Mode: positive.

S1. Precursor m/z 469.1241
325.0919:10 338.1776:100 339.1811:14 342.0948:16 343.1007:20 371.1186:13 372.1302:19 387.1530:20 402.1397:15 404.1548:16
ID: Tentative formulas, best first: C24H25N2O4S2+ (100% of fragment height). Elutes at 4.5 min.

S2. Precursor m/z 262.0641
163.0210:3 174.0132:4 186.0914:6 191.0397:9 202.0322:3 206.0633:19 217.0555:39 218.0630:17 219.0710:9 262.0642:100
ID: Tentative composition C12H12N3O2S+. This ion alone may not settle the call. Elutes at 7.2 min.

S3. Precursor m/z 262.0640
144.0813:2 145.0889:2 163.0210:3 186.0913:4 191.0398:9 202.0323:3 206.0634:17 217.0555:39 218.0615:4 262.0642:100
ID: Tentative formulas, best first: C12H12N3O2S+ (88% of fragment height). If right, neutral C12H11N3O2S, [M+H]+. If C12H12N3O2S+: assigned ions: 206.0634 C11H12NOS+, 202.0323 C11H8NOS+, 186.0913 C12H12NO+, 163.0210 C9H7OS+, 144.0813 C10H10N+. Elutes at 7.9 min.

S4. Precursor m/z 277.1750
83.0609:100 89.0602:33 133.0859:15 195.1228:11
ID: Tentative formulas, best first: C12H25N2O5+ (95% of fragment height). If right, neutral C12H24N2O5, [M+H]+. If C12H25N2O5+: assigned ions: 195.1228 C8H19O5+, 133.0859 C6H13O3+, 89.0602 C4H9O2+, 83.0609 C4H7N2+. Elutes at 4.6 min.

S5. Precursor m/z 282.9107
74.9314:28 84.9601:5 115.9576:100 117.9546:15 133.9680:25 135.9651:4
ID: Reads as inorganic or metal-containing ion. Estimated probability 0.80. Elutes at 0.9 min.

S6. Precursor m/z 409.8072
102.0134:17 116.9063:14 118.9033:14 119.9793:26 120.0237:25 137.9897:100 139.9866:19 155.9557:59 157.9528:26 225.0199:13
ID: Reads as inorganic or metal-containing ion. Estimated probability 0.80. Elutes at 3.1 min.

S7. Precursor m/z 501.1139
160.1121:16[C11H14N+] 374.0846:10[C22H16NO3S+ (C2H9NO3S lost)] 375.0919:29 376.0996:45[C22H18NO3S+ (C2H7NO3S lost)] 377.1064:15 391.1106:24[C22H19N2O3S+ (C2H6O3S lost)] 405.1264:32[C23H21N2O3S+ (CH4O3S lost)] 419.1422:27[C24H23N2O3S+ (H2O3S lost)] 420.1497:100[C24H22NO6+ (H3NS2 lost)] 421.1538:16
ID: Tentative composition C24H25N2O6S2+. Estimated probability 0.69. Elutes at 0.9 min.

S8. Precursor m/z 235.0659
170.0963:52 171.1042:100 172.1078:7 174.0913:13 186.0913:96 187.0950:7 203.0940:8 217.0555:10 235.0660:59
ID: Reads as calcium adduct ion (CaC6H17N3O2S+). Estimated probability 0.57. Elutes at 3.8 min.

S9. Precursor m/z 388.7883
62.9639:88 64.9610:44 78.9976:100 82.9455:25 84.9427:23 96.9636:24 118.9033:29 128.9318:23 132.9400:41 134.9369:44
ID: Reads as inorganic or metal-containing ion. Estimated probability 0.80. Elutes at 3.9 min.

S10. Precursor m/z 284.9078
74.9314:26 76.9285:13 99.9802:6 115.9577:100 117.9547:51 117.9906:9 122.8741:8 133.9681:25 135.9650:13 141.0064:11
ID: Reads as inorganic or metal-containing ion. Estimated probability 0.80. Elutes at 0.8 min.

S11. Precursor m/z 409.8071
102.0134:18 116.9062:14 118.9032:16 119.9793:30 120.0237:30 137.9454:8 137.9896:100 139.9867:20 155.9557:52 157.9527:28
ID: Reads as inorganic or metal-containing ion. Estimated probability 0.80. Elutes at 3.9 min.

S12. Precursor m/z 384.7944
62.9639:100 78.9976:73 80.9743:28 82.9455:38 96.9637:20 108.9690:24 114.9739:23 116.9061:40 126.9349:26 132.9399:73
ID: Reads as inorganic or metal-containing ion. Estimated probability 0.80. Elutes at 3.2 min.

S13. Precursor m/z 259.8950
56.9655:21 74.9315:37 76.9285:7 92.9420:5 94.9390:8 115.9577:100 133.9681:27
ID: Reads as inorganic or metal-containing ion. Estimated probability 0.80. Elutes at 2.9 min.

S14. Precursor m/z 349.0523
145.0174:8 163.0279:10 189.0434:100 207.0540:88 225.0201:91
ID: Tentative formulas, best first: C10H14N4O8P+ (98% of fragment height). Elutes at 1.2 min.

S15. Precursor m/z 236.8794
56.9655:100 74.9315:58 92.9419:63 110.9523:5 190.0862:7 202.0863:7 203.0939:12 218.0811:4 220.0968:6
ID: Reads as inorganic or metal-containing ion. Estimated probability 0.80. Elutes at 2.6 min.

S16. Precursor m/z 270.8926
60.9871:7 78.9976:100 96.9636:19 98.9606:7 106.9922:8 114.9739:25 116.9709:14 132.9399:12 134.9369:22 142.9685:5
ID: Reads as inorganic or metal-containing ion. Estimated probability 0.80. Elutes at 3.7 min.

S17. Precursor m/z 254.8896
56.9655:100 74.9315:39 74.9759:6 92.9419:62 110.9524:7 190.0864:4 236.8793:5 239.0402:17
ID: Reads as inorganic or metal-containing ion. Estimated probability 0.80. Elutes at 2.6 min.

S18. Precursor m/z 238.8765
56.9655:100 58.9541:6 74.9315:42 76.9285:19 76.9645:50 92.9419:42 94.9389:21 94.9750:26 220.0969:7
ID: Reads as inorganic or metal-containing ion. Estimated probability 0.80. Elutes at 1.9 min.

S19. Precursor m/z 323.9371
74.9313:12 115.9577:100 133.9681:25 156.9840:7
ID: Reads as inorganic or metal-containing ion. Estimated probability 0.80. Elutes at 0.8 min.

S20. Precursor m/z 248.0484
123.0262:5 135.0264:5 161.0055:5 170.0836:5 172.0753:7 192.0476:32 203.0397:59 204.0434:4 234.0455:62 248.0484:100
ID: Tentative formulas, best first: C11H10N3O2S+ (93% of fragment height). If right, neutral C11H9N3O2S, [M+H]+. If C11H10N3O2S+: peaks explained: 192.0476 C10H10NOS+, 172.0753 C11H10NO+, 161.0055 C9H5OS+, 135.0264 C8H7S+, 123.0262 C7H7S+. Elutes at 8.3 min.

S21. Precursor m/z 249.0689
170.0839:9 176.0708:5[C10H10NO2+ (C2H3NS lost)] 206.0811:9 218.0811:10 230.1174:8 234.0457:100 235.0488:6 249.0692:49[precursor]
ID: C12H13N2O2S+; most likely C12H12N2O2S as [M+H]+. No structure assigned. Estimated probability 0.89. Elutes at 7.6 min.

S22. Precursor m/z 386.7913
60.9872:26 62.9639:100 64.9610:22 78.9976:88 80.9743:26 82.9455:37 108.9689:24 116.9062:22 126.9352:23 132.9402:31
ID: Reads as inorganic or metal-containing ion. Estimated probability 0.80. Elutes at 3.8 min.

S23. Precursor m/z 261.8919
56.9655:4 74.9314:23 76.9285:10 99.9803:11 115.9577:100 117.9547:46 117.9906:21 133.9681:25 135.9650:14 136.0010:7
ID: Reads as inorganic or metal-containing ion. Estimated probability 0.80. Elutes at 0.8 min.

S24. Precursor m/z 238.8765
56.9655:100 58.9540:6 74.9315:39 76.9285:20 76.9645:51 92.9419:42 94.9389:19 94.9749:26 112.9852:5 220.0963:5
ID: Reads as inorganic or metal-containing ion. Estimated probability 0.80. Elutes at 2.3 min.

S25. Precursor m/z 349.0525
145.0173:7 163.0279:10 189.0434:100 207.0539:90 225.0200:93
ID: Tentative formulas, best first: C10H14N4O8P+ (97% of fragment height). Elutes at 1.6 min.

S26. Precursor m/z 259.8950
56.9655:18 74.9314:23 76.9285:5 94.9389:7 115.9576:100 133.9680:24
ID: Reads as inorganic or metal-containing ion. Estimated probability 0.80. Elutes at 2.0 min.

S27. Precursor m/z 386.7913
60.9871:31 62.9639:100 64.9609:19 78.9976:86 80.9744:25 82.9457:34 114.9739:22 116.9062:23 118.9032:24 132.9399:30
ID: Reads as inorganic or metal-containing ion. Estimated probability 0.80. Elutes at 3.1 min.

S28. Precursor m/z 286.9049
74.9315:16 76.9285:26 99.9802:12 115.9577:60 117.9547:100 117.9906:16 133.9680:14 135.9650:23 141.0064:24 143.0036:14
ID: Reads as inorganic or metal-containing ion. Estimated probability 0.80. Elutes at 0.8 min.

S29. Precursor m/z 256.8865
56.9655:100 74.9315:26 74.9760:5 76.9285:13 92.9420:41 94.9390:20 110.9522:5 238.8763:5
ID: Reads as inorganic or metal-containing ion. Estimated probability 0.80. Elutes at 2.9 min.

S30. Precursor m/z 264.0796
130.1591:16 157.0885:7 172.0754:6[C11H10NO+ (CH4N2OS lost)] 249.0564:100 250.0596:8 264.0806:47[precursor]
ID: C12H14N3O2S+; most likely C12H13N3O2S as [M+H]+. No structure assigned. Likely class: Naphthalenes. Estimated probability 0.74. Elutes at 7.1 min.
Ranked candidates for C12H13N3O2S [M+H]+: CN(C)c1cccc2c(S(=O)(=O)N=N)cccc12 (in silico) (0.13) | other (0.87)

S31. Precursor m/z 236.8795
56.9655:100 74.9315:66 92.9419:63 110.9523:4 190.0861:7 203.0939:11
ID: Reads as inorganic or metal-containing ion. Estimated probability 0.80. Elutes at 1.9 min.

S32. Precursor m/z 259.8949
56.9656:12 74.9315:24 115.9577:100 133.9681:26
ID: Reads as inorganic or metal-containing ion. Estimated probability 0.80. Elutes at 1.2 min.

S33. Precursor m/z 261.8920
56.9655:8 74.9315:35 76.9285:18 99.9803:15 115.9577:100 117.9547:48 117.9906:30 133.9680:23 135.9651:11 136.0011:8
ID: Reads as inorganic or metal-containing ion. Estimated probability 0.80. Elutes at 2.6 min.

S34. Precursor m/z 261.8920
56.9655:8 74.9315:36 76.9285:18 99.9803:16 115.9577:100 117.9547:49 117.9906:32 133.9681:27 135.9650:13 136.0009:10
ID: Reads as inorganic or metal-containing ion. Estimated probability 0.80. Elutes at 1.8 min.

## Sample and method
Source given for the study: environmental samples
Method: carbonyl derivatization
Data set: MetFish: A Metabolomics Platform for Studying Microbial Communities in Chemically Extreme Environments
